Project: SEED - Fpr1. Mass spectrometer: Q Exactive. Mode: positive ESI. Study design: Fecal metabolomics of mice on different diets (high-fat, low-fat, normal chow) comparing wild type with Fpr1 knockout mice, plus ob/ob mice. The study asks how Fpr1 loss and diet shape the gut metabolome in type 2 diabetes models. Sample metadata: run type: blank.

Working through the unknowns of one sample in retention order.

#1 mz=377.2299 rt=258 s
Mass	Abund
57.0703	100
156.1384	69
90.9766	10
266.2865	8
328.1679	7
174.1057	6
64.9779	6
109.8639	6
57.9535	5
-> Tentative composition C20H34NaO5+. This ion alone may not settle the call. Estimated probability 0.69.
Fragment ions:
  57.0703 C4H9+

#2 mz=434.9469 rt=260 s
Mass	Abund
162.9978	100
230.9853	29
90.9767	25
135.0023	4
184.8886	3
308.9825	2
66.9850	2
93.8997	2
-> Reads as inorganic or metal-containing ion. Estimated probability 0.80.

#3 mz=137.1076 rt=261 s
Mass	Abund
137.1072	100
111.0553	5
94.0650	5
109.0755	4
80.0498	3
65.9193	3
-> Tentative composition C8H13N2+. Estimated probability 0.54.
Fragment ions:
  80.0498 C5H6N+ loss of C3H7N
  94.0650 C6H8N+ loss of C2H5N
  109.0755 C6H9N2+ loss of C2H4
  137.1072 precursor

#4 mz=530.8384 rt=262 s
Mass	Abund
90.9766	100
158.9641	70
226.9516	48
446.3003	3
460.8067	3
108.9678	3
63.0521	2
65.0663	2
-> Probably not a sample metabolite as such: salt cluster ion, C5H9O12Cl2Na7K+. Estimated probability 0.85.

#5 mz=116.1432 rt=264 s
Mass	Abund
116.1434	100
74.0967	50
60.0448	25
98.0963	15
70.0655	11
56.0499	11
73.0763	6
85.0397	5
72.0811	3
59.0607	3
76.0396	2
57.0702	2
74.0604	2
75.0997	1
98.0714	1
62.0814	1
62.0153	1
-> Ion C7H18N+, likely [M+H]+ of C7H17N; structure open.

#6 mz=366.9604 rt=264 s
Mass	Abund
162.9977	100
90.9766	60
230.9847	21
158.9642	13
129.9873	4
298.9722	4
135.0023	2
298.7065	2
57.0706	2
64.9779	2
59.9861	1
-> Reads as inorganic or metal-containing ion. Estimated probability 0.80.

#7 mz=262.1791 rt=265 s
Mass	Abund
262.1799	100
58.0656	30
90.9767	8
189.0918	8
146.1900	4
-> Tentative composition C16H24NO2+. This scan alone may not settle the call. Estimated probability 0.76.
Chance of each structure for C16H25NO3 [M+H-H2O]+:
  Axomadol, COc1cccc(C2(O)CC(O)CCC2CN(C)C)c1 30%
  something else 70%
Fragment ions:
  58.0656 C3H8N+
  189.0918 C12H13O2+ loss of C4H11N
  262.1799 precursor

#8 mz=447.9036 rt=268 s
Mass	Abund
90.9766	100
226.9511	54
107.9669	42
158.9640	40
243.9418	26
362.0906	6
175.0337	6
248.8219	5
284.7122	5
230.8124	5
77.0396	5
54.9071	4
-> Reads as inorganic or metal-containing ion. Estimated probability 0.80.

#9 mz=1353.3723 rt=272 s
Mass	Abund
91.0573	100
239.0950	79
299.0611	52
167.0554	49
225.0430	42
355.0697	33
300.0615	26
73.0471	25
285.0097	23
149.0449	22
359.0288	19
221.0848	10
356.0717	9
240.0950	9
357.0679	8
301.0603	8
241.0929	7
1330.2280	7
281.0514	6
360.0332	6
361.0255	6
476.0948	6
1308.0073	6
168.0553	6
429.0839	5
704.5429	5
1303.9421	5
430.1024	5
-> Reads as siloxane background ion. Estimated probability 0.95.

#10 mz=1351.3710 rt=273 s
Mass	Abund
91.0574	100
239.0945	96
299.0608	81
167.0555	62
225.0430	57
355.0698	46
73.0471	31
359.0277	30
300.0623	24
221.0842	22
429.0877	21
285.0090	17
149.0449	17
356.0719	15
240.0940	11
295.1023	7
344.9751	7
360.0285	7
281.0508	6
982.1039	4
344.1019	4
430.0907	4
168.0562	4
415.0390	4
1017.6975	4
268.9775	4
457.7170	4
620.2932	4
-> Reads as siloxane background ion. Estimated probability 0.95.

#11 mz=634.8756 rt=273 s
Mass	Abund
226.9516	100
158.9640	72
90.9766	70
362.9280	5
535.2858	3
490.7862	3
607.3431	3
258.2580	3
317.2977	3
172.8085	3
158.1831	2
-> Reads as inorganic or metal-containing ion. Estimated probability 0.80.

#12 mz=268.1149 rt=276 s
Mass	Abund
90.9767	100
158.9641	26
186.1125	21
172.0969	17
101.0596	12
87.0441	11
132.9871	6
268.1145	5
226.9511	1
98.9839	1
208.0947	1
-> Unknown.

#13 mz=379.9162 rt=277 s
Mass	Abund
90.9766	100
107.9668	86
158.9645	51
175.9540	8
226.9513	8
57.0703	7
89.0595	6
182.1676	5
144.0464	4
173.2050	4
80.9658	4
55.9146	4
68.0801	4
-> Probably not a sample metabolite as such: salt cluster ion, C4H4NO11Na6+. Estimated probability 0.87.

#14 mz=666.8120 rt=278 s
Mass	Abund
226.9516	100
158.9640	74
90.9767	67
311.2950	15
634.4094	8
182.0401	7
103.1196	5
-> Reads as inorganic or metal-containing ion. Estimated probability 0.80.

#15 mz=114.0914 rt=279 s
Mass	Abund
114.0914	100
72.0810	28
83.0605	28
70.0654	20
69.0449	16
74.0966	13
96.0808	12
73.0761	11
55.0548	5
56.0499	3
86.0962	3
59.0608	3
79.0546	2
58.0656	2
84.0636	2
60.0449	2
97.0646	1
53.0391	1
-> Ion C6H12NO+, likely [M+H]+ of C6H11NO; structure open. Estimated probability 0.79.
Chance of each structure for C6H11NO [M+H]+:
  Caprolactam, OC1=NCCCCC1 24%
  3-iminohexan-2-one, CCCC(=N)C(C)=O 6%
  something else 70%
Fragment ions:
  53.0391 C4H5+ loss of C2H7NO
  55.0548 C4H7+ loss of C2H5NO
  56.0499 C3H6N+ loss of C3H6O
  58.0656 C3H8N+ loss of C3H4O
  60.0449 C2H6NO+ loss of C4H6
  70.0654 C4H8N+ loss of C2H4O
  72.0810 C4H10N+ loss of C2H2O
  79.0546 C6H7+ loss of H2O + NH3
  86.0962 C5H12N+ loss of CO
  96.0808 C6H10N+ loss of H2O
  97.0646 C6H9O+ loss of NH3
  114.0914 precursor

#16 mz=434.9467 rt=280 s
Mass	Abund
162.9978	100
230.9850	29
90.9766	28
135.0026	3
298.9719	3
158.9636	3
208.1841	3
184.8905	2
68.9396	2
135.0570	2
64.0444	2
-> Reads as inorganic or metal-containing ion. Estimated probability 0.80.

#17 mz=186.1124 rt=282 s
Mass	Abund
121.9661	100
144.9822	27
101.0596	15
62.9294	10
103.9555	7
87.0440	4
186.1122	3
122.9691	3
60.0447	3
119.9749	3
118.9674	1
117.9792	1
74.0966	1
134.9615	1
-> Tentative composition C9H16NO3+. The call may need more than this one scan. Some main peaks are unassigned, so the spectrum may be mixed.

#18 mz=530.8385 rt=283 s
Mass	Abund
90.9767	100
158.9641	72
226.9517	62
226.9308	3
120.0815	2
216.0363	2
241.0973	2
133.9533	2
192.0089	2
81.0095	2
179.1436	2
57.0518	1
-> Probably not a sample metabolite as such: salt cluster ion, C5H9O12Cl2Na7K+. Estimated probability 0.85.

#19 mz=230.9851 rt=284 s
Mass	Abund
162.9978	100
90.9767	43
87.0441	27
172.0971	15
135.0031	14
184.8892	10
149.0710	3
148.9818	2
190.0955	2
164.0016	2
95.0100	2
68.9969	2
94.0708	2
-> Tentative formulas, best first: C6H9NaO4PS+, score 0.13.
